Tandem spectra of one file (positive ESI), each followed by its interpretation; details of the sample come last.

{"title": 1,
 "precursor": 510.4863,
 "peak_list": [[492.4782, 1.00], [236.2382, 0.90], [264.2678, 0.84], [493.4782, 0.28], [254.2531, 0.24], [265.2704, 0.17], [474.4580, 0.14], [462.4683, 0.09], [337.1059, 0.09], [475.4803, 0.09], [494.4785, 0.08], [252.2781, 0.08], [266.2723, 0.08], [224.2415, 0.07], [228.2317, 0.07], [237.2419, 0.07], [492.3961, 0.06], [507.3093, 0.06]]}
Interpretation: C32H64NO3+; most likely C32H63NO3 as [M+H]+. No structure assigned. Likely class: Sphingolipids. This scan alone may not settle the call. RT 551 s.
Annotated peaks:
  m/z 228.2317 C14H30NO+
  m/z 236.2382 C16H30N+
  m/z 264.2678 C18H34N+
  m/z 462.4683 C31H60NO+ loss of CH4O2
  m/z 492.4782 C32H62NO2+ loss of H2O

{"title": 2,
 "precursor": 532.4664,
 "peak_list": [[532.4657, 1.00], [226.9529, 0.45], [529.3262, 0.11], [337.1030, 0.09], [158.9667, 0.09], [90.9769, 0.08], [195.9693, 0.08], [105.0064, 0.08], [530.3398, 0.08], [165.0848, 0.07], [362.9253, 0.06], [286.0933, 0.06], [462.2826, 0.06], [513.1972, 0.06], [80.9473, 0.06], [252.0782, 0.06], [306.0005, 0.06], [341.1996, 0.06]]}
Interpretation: Ion formula probably C32H63NNaO3+. This ion alone may not settle the call. RT 551 s.

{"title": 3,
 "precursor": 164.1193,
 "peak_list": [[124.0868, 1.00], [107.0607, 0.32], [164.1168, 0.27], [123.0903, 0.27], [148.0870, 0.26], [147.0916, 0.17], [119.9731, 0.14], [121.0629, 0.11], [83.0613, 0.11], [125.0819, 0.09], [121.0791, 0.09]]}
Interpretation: Ion formula probably C9H14N3+. This scan alone may not settle the call. RT 555 s.
Annotated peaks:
  m/z 83.0613 C4H7N2+ loss of C5H7N
  m/z 107.0607 C6H7N2+ loss of C3H7N
  m/z 124.0868 C6H10N3+ loss of C3H4
  m/z 147.0916 C9H11N2+ loss of NH3
  m/z 148.0870 C8H10N3+ loss of CH4
  m/z 164.1168 C9H14N3+ precursor

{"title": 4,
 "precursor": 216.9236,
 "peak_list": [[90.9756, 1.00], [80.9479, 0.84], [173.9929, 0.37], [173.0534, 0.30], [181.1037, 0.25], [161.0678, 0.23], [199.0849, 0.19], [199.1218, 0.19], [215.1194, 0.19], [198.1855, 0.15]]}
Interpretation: Likely inorganic or metal-containing ion. RT 558 s.

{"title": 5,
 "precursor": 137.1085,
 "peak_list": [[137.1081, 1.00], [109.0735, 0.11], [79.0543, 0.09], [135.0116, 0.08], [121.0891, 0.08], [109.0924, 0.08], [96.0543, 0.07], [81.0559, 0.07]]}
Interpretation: Ion formula probably C8H13N2+. This scan alone may not settle the call. RT 560 s.

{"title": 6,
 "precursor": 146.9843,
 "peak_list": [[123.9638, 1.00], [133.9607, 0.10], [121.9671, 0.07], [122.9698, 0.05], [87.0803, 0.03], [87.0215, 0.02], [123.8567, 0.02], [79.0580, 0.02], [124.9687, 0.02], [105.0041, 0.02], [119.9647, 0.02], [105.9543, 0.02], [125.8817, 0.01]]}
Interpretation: Likely inorganic or metal-containing ion. RT 560 s.

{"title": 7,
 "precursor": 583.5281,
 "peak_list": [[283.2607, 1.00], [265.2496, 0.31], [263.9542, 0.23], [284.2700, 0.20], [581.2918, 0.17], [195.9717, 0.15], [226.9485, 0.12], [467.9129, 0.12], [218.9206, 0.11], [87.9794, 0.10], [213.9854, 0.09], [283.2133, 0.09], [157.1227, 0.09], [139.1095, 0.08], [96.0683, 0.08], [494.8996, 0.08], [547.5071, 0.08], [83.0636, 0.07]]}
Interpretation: Ion formula probably C36H71O5+. RT 562 s.

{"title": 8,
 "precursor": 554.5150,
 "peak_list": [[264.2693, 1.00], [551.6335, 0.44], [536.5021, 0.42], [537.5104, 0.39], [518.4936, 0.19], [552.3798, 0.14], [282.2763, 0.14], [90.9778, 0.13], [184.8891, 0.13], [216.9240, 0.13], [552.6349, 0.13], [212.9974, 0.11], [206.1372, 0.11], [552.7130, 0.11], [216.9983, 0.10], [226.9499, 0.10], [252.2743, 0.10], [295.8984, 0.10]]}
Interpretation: Likely the lipid Cer 34:1;O3 (C34H67NO4, [M+H]+). RT 564 s.
Annotated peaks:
  m/z 206.1372 C9H20NO4+
  m/z 264.2693 C18H34N+
  m/z 518.4936 C34H64NO2+ loss of 2 H2O
  m/z 536.5021 C34H66NO3+ loss of H2O

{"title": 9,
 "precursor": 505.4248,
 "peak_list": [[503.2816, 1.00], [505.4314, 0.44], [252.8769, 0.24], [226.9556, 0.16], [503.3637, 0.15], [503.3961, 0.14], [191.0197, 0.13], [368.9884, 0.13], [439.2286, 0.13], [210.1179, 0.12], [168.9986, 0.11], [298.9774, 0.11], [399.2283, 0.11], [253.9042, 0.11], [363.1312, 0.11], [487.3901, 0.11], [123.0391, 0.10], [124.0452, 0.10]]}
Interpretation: Ion formula C30H58NaO4+; adduct and structure open. This ion alone may not settle the call. Some main peaks are unassigned, so the spectrum may be mixed. RT 569 s.

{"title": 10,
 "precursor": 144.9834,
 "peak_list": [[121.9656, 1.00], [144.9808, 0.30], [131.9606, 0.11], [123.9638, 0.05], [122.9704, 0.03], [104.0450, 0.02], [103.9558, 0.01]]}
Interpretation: Ion formula probably C5H2N2NaS+. The call may need more than this one scan. Some main peaks are unassigned, so the spectrum may be mixed. RT 569 s.

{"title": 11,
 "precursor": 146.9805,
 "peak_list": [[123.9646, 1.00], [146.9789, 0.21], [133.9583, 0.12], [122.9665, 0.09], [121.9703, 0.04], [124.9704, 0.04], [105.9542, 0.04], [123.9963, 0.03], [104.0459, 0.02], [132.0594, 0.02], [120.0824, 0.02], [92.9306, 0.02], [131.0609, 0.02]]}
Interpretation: Likely inorganic or metal-containing ion. RT 571 s.

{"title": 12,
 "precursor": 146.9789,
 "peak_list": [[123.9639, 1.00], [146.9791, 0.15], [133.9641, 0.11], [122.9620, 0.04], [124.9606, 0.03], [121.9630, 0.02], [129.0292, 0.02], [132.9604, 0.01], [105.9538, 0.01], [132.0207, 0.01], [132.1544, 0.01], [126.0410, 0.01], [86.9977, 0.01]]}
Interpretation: Likely inorganic or metal-containing ion. RT 572 s.

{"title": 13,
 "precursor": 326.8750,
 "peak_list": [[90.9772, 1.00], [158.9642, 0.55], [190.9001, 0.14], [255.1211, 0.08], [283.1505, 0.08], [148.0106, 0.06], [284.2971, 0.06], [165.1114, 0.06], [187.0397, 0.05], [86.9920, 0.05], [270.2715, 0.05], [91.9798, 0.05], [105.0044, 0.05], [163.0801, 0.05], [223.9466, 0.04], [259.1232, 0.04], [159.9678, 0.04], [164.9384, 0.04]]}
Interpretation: Likely inorganic or metal-containing ion. RT 574 s.

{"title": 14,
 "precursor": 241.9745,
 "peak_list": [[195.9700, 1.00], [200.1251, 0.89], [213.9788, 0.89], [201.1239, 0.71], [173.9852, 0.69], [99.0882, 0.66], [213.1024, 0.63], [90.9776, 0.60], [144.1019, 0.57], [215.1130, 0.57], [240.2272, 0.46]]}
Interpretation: Ion formula probably C8H7Cl2NNaO2+. RT 577 s.

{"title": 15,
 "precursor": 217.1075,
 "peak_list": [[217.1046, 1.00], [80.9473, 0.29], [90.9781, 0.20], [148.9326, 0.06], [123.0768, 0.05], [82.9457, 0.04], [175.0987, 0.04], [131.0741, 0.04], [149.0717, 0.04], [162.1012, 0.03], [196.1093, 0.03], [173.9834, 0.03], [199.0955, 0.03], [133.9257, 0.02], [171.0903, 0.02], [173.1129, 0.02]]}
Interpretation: Likely inorganic or metal-containing ion. RT 580 s.

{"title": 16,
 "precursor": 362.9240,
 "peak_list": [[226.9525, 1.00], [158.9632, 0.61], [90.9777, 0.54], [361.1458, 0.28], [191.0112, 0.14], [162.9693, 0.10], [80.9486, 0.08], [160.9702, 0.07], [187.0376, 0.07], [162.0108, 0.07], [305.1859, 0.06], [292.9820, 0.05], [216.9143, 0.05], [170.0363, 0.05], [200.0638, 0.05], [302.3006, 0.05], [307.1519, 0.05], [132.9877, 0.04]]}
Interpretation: Likely inorganic or metal-containing ion. RT 581 s.

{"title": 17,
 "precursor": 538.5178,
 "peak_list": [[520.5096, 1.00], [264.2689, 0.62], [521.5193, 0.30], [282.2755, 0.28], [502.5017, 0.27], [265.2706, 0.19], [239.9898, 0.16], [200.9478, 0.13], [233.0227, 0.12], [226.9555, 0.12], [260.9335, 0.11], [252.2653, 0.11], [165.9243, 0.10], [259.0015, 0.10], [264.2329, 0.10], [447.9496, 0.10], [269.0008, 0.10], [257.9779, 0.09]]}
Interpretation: C34H68NO3+; most likely C34H67NO3 as [M+H]+. No structure assigned. Likely class: Sphingolipids. RT 582 s.
Annotated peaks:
  m/z 264.2329 C17H30NO+
  m/z 264.2689 C18H34N+
  m/z 502.5017 C34H64NO+ loss of 2 H2O
  m/z 520.5096 C34H66NO2+ loss of H2O

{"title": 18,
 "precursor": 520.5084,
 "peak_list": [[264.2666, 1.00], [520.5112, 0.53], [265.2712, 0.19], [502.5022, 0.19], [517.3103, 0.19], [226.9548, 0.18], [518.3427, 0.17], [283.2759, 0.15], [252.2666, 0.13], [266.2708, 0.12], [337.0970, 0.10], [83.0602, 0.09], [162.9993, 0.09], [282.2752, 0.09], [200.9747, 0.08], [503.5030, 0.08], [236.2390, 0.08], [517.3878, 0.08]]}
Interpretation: Ion formula C34H66NO2+; adduct and structure open. RT 586 s.

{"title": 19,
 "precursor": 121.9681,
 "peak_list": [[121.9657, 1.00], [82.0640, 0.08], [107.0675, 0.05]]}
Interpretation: Likely inorganic or metal-containing ion. This scan alone may not settle the call. RT 586 s.

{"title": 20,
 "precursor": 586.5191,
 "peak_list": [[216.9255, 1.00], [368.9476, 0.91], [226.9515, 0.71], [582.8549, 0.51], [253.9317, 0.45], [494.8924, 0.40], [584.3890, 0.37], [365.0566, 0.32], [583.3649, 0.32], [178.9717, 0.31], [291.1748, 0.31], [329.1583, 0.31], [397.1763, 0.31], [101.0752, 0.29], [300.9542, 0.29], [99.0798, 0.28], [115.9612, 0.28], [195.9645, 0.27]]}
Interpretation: Ion formula C36H69NNaO3+; adduct and structure open. This ion alone may not settle the call. Some main peaks are unassigned, so the spectrum may be mixed. RT 587 s.

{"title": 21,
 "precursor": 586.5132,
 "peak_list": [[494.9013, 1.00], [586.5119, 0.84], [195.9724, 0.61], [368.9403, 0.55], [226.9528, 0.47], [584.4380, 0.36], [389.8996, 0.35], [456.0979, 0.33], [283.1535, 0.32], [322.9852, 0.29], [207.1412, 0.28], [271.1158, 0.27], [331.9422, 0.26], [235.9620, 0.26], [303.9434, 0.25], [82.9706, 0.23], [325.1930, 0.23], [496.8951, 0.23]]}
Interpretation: Ion formula C36H69NNaO3+; adduct and structure open. This ion alone may not settle the call. Some main peaks are unassigned, so the spectrum may be mixed. RT 588 s.

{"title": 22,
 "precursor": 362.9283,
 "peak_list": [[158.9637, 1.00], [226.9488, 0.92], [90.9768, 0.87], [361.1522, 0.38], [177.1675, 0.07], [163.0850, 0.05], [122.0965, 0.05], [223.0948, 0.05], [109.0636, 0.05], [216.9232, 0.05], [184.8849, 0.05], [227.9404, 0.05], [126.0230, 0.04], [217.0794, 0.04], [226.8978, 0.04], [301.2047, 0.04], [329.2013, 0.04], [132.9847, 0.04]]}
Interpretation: Likely inorganic or metal-containing ion. RT 588 s.

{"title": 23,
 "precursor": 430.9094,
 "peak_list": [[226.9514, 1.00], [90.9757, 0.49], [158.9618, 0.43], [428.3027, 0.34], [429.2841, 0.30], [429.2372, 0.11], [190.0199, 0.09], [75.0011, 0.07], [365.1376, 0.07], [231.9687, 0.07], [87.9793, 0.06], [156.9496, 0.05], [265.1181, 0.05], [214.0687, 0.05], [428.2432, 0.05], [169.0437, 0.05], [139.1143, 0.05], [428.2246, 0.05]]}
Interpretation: Likely inorganic or metal-containing ion. RT 591 s.

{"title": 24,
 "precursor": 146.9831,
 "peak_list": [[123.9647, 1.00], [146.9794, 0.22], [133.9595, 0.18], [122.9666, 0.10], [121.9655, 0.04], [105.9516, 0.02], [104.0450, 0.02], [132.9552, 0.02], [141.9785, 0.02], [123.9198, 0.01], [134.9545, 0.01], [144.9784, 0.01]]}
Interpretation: Likely inorganic or metal-containing ion. RT 598 s.

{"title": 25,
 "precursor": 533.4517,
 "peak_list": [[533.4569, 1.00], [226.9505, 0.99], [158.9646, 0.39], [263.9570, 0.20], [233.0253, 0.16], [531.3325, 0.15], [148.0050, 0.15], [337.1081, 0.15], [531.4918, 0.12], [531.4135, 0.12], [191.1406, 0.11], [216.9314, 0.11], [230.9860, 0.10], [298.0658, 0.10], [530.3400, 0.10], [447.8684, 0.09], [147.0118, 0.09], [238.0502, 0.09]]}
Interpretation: Ion formula C32H62NaO4+; adduct and structure open. This ion alone may not settle the call. Some main peaks are unassigned, so the spectrum may be mixed. RT 599 s.

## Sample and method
Organism or sample type: Homo sapiens
Mass spectrometer: impact
Study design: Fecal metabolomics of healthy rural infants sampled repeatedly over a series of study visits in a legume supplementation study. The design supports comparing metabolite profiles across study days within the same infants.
Extract: ethanol-water (9:1)
Clinical group: healthy
Method: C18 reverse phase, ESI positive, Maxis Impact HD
Time: day 0
Material: feces
Project: Malawi Legume Study
